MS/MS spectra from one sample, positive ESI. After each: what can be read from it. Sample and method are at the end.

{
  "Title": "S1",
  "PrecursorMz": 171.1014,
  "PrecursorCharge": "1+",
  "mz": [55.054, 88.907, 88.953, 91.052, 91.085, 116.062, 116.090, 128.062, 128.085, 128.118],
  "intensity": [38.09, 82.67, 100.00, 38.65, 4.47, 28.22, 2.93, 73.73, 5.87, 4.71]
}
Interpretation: Ion formula C9H15O3+; adduct and structure open. A better scan would help confirm this. Much of the strong signal is not assigned to this ion. Observed at 3.4 min.

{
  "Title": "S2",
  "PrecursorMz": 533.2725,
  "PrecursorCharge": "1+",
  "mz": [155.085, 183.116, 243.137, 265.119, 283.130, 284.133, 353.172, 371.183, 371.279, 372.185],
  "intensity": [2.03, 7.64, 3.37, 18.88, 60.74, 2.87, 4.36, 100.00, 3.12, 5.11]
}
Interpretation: Best ion formula, uncertain: C27H42NaO9+. Observed at 3.4 min.
Peaks:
  371.183 C20H28NaO5+
  353.172 C20H26NaO4+
  265.119 C16H18NaO2+
  183.116 C14H15+

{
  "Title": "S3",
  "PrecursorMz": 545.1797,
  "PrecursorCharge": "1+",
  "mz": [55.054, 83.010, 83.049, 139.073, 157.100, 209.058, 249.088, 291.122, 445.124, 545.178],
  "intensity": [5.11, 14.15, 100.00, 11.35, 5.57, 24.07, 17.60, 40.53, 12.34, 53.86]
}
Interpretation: [M+K]+ of C26H34O10; best candidate, uncertain: Neohelmanthicin A, CC=C(C)C(=O)OC(c1cc(OC)c2c(c1)OCO2)C(C)OC(=O)C(C)(O)C(C)OC(=O)C(C)=CC. Observed at 3.4 min.
Chance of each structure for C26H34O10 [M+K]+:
  Neohelmanthicin A, CC=C(C)C(=O)OC(c1cc(OC)c2c(c1)OCO2)C(C)OC(=O)C(C)(O)C(C)OC(=O)C(C)=CC, p=69%
  something else, p=31%
Peaks:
  545.178 precursor
  445.124 C21H26KO8+
  291.122 C16H19O5+
  249.088 C12H18KO3+
  157.100 C12H13+
  83.049 C5H7O+
  55.054 C4H7+

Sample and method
Source: Thapsia garganica
Preparation in this study: Tissues snap frozen, stored at -20C, extracted and analysed by LC-MS on an Agilent 6545 Q-TOF.
Data set: Thapsia Chemical Defense
